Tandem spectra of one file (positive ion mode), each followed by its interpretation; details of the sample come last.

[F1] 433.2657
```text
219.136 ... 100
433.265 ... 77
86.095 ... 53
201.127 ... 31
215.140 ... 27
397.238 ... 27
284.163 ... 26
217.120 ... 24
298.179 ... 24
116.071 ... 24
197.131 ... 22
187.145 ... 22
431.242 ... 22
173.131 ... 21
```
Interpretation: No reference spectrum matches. No confident formula. Low-mass fragments fit 116.071 C5H10NO2+. tR 2.2 min.

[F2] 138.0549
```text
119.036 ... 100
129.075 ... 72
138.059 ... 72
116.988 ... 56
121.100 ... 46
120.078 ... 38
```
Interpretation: Tentative composition C7H8NO2+. tR 1.0 min.

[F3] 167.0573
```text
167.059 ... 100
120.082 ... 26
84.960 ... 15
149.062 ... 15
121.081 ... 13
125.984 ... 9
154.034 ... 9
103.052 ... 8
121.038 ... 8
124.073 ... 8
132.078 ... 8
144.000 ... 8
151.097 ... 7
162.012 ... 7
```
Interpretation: Tentative composition C6H7N4O2+. This spectrum alone may not be enough to confirm it. tR 1.6 min.

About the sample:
Source: Mus musculus
Instrument: maXis
Preparation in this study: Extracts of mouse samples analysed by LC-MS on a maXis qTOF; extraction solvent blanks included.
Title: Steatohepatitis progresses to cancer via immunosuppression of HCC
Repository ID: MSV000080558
